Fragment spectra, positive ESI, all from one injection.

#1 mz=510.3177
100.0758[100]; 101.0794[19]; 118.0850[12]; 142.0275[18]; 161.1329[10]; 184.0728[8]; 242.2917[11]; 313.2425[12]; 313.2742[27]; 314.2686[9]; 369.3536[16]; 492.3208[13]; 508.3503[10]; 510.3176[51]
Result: Tentative composition C24H49NO8P+. This scan alone may not settle the call. Eluted at 364 s.
Chance of each structure for C24H48NO8P [M+H]+: CCCCCCCCCCCCCCCC(=O)OCC(O)COP(=O)(O)OCCNC(=O)CC 0.28 | not listed 0.72
Assigned peaks: 100.0758: C5H10NO+ | 142.0275: C2H9NO4P+ | 161.1329: C12H17+ | 184.0728: C5H15NO4P+ | 313.2742: C19H37O3+ | 314.2686: C18H36NO3+ | 510.3176: precursor

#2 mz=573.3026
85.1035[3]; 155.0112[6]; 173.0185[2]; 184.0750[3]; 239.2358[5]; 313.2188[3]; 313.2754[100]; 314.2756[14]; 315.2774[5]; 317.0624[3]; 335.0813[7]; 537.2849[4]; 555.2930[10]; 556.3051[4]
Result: A weak lead: LPI 16:0, C25H49O12P, [M+H]+. This scan alone may not settle the call. Eluted at 364 s.
Assigned peaks: 155.0112: C3H8O5P+ | 239.2358: C16H31O+ | 313.2754: C19H37O3+ | 555.2930: C25H48O11P+ (loss of H2O)

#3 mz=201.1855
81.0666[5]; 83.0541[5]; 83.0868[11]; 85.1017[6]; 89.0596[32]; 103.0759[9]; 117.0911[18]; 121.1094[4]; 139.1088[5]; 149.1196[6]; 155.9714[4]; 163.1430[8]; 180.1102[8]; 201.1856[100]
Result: Composition C12H25O2+; not identified further. Eluted at 367 s.

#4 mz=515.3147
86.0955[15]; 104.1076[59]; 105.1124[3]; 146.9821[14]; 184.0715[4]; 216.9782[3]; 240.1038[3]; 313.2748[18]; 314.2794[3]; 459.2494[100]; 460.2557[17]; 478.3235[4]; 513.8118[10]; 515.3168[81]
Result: Neutral losses: C4H8 to 459.2494. Small ions: 104.1076 C5H14NO+, 86.0955 C5H12N+. Often a marker: 104.1076 (choline); isomers are possible. No confident formula. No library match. Eluted at 368 s.

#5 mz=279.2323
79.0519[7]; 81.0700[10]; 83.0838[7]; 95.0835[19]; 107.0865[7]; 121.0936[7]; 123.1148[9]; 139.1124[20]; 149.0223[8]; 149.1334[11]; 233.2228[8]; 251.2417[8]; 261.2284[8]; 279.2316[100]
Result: Composition C18H31O2+; not identified further. Eluted at 370 s.

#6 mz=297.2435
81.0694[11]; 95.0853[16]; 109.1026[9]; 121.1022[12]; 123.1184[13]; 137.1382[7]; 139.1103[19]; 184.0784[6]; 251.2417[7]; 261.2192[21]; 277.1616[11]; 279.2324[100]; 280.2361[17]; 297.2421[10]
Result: Composition C18H33O3+; not identified further. This scan alone may not settle the call. Eluted at 371 s.
Assigned peaks: 81.0694: C6H9+ | 95.0853: C7H11+ | 121.1022: C9H13+ | 279.2324: C18H31O2+ (loss of H2O) | 297.2421: precursor

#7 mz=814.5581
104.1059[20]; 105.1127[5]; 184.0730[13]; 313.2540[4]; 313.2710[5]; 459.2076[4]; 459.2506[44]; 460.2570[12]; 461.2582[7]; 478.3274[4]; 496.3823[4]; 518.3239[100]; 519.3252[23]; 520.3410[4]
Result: Tentative composition C44H81NO10P+. This scan alone may not settle the call. Eluted at 371 s.
Chance of each structure: p-isopgf2-pc, CCCCCCCCCCCCCCCC(=O)OCC(COP(=O)([O-])OCC[N+](C)(C)C)OC(=O)CCCC=CCC1C(O)CC(O)C1C=CC(O)CCCCC as [M+H-H2O]+ 0.12 | CCCCCCCCCCCCCCC=COCC(COP(=O)([O-])OCC[N+](C)(C)C)OC(=O)CCCC=CCC1C(=O)CC(O)C1C=CC(O)CCCCC as [M+H]+ 0.06 | CCCCCCCCCCCCCCC=COCC(COP(=O)([O-])OCC[N+](C)(C)C)OC(=O)CCCC=CCC1C(O)CC(=O)C1C=CC(O)CCCCC as [M+H]+ 0.04 | CCCCCCCCCCCCCCC=COC(COC(=O)CCCC=CCC1C(=O)CC(O)C1C=CC(O)CCCCC)COP(=O)([O-])OCC[N+](C)(C)C as [M+H]+ 0.04 | CCC=CCC(O)C=CC1C2CC(OO2)C1CC=CCCCC(=O)OC(COCCCCCCCCCCCCCCCC)COP(=O)([O-])OCC[N+](C)(C)C as [M+H]+ 0.03 | not listed 0.71
Assigned peaks: 104.1059: C5H14NO+ | 184.0730: C5H15NO4P+ | 459.2506: C23H40O7P+ | 518.3239: C26H49NO7P+

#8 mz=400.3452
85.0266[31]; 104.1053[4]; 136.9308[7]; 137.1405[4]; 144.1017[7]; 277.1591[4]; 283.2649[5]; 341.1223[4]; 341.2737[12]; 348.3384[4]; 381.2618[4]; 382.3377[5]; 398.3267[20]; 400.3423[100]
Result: Tentative composition C23H46NO4+. Eluted at 372 s.

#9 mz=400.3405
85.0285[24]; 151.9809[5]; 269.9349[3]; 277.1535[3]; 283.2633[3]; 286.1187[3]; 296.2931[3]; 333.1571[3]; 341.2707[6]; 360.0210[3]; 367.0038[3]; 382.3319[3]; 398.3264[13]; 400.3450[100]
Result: Composition C23H46NO4+; not identified further. Class: Fatty Acyls. This scan alone may not settle the call. Eluted at 372 s.
Assigned peaks: 85.0285: C4H5O2+ | 283.2633: C18H35O2+ | 296.2931: C19H38NO+ | 341.2707: C20H37O4+ (loss of C3H9N) | 382.3319: C23H44NO3+ (loss of H2O) | 400.3450: precursor

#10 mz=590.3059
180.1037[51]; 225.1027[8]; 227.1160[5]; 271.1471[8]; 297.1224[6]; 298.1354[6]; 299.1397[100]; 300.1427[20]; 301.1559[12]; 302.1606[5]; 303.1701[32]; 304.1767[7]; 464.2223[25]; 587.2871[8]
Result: Tentative composition C33H41N4O6+. The selected precursor is its M+1 isotope peak. Eluted at 373 s.

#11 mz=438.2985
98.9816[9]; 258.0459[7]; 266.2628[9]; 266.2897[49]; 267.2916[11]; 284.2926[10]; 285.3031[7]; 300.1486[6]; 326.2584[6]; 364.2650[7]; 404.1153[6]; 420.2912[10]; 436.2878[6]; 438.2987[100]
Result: Tentative composition C21H45NO6P+. This scan alone may not settle the call. Eluted at 373 s.

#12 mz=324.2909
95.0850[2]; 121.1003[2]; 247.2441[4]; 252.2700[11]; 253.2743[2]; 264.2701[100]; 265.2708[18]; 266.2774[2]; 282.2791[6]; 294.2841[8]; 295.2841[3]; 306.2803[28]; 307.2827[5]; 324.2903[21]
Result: Likely the lipid Cer 20:1;O2 (C20H39NO3, [M+H-H2O]+). Eluted at 374 s.
Assigned peaks: 252.2700: C17H34N+ (loss of C3H4O2) | 264.2701: C18H34N+ (loss of C2H4O2) | 282.2791: C18H36NO+ (loss of C2H2O) | 306.2803: C20H36NO+ (loss of H2O) | 324.2903: precursor

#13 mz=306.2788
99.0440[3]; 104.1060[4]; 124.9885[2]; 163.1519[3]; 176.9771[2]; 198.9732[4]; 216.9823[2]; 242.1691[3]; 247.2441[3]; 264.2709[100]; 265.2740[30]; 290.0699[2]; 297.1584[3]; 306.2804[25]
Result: Tentative composition C20H36NO+. This ion alone may not settle the call. Eluted at 375 s.

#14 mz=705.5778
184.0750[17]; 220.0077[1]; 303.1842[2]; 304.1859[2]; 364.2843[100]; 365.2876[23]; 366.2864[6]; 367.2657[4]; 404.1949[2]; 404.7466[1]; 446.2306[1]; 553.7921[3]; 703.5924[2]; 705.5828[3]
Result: Tentative composition C40H78N2NaO6+. Eluted at 376 s.
Assigned peaks: 184.0750: C12H10NO+ | 705.5828: precursor

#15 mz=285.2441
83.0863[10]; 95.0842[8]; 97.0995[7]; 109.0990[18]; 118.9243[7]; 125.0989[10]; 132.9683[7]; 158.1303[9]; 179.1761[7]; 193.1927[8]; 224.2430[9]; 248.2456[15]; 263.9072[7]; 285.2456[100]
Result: Small ions: 83.0863 C6H11+. No confident formula. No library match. Eluted at 378 s.

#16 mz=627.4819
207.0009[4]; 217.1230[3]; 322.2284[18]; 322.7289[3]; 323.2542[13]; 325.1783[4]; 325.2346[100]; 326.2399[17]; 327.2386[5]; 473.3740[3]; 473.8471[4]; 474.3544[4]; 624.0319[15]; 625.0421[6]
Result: Tentative composition C34H68NaO8+. Eluted at 378 s.
Assigned peaks: 323.2542: C18H36NaO3+ | 325.2346: C17H34NaO4+

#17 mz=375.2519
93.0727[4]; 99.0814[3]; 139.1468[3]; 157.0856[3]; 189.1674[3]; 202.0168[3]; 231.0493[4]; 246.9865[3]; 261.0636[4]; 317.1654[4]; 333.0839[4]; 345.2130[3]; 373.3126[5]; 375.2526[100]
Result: Composition C21H36NaO4+; not identified further. This ion alone may not settle the call. Eluted at 379 s.

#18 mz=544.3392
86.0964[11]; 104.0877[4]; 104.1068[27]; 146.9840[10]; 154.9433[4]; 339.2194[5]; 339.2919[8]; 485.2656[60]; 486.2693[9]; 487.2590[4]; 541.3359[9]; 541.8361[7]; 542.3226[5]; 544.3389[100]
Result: Likely formula C26H52NO7P ([M+Na]+, ion C26H52NNaO7P+). Class: Glycerophospholipids. Eluted at 379 s.
Assigned peaks: 86.0964: C5H12N+ | 104.1068: C5H14NO+ | 146.9840: C4H4O4P+ | 485.2656: C23H43NaO7P+ (loss of C3H9N) | 544.3389: precursor

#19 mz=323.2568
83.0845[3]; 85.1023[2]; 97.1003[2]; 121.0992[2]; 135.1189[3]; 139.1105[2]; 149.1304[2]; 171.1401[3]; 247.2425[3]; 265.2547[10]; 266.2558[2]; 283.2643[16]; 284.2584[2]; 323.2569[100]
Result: Tentative composition C18H36NaO3+. Eluted at 380 s.
Assigned peaks: 83.0845: C6H11+ | 85.1023: C6H13+ | 97.1003: C7H13+ | 247.2425: C18H31+ (loss of H5NaO3) | 283.2643: C18H35O2+ (loss of HNaO) | 323.2569: precursor

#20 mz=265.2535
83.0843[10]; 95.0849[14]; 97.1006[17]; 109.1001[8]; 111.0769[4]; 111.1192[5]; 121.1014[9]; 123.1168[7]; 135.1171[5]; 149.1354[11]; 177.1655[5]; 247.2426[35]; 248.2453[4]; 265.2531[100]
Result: Likely formula C18H34O2 ([M+H-H2O]+, ion C18H33O+). Class: Fatty Acyls. Eluted at 381 s.
Assigned peaks: 95.0849: C7H11+ | 97.1006: C7H13+ | 121.1014: C9H13+ | 123.1168: C9H15+ | 135.1171: C10H15+ | 247.2426: C18H31+ (loss of H2O) | 265.2531: precursor

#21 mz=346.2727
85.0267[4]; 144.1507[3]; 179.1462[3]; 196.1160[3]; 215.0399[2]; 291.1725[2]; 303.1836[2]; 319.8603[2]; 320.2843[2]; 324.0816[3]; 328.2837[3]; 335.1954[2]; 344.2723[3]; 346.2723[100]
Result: Tentative composition C22H36NO2+. This scan alone may not settle the call. Eluted at 382 s.

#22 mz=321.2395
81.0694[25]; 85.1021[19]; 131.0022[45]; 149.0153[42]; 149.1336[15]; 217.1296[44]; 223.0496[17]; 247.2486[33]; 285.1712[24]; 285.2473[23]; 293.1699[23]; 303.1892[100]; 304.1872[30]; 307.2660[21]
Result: Tentative composition C18H34NaO3+. This scan alone may not settle the call. Much of the strong signal is not assigned to this ion. Eluted at 383 s.

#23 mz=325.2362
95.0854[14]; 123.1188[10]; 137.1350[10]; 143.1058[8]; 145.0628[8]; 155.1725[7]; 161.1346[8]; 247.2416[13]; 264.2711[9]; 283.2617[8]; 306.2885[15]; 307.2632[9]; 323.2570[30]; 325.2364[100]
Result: Composition C17H34NaO4+; not identified further. This ion alone may not settle the call. Eluted at 383 s.

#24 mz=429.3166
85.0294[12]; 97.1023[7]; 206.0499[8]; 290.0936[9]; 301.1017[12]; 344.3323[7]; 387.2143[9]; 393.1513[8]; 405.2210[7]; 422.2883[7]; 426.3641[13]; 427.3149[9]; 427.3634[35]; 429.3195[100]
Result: Small ions: 97.1023 C7H13+, 85.0294 C4H5O2+. No confident formula. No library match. Eluted at 384 s.

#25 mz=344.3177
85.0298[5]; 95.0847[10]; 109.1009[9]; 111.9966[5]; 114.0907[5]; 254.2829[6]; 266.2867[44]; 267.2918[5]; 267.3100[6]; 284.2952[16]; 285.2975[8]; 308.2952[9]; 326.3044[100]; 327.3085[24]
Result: A weak lead: Cer 20:0;O2, C20H41NO3, [M+H]+. This scan alone may not settle the call. Eluted at 388 s.
Assigned peaks: 95.0847: C7H11+ | 109.1009: C8H13+ | 114.0907: C6H12NO+ | 254.2829: C17H36N+ (loss of C3H6O3) | 284.2952: C18H38NO+ (loss of C2H4O2) | 308.2952: C20H38NO+ (loss of 2 H2O) | 326.3044: C20H40NO2+ (loss of H2O)

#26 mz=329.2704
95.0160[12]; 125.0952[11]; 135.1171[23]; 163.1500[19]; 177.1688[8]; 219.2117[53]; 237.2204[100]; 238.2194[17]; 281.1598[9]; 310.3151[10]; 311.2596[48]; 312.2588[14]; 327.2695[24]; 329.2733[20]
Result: A weak lead: MG 16:1, C19H36O4, [M+H]+. Eluted at 388 s.
Assigned peaks: 125.0952: C8H13O+ | 135.1171: C10H15+ | 219.2117: C16H27+ | 237.2204: C16H29O+ (loss of C3H8O3) | 311.2596: C19H35O3+ (loss of H2O)

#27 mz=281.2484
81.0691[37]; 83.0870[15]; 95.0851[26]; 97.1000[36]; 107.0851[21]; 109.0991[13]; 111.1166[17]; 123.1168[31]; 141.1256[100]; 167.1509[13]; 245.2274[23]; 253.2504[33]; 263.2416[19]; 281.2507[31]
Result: Composition C18H33O2+; not identified further. This scan alone may not settle the call. Eluted at 391 s.

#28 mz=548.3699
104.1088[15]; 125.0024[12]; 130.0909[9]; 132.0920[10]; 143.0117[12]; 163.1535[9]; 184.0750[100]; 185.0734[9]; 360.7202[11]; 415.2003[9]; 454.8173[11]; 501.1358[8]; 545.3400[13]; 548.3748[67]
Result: A weak lead: LPC 20:2, C28H54NO7P, [M+H]+. Eluted at 394 s.
Assigned peaks: 184.0750: C12H10NO+ | 548.3748: precursor

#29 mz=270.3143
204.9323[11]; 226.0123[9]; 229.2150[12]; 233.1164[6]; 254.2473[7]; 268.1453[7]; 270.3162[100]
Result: Tentative composition C18H40N+. This scan alone may not settle the call. Eluted at 394 s.

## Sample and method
Organism or sample type: Homo sapiens
Acquired on: impact
Method: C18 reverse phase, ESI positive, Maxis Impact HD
Material: feces
Extract: ethanol-water (9:1)
Clinical group: healthy
Time: day 2
Dataset: Malawi Legume Study
Tags: Stool, metabolomics
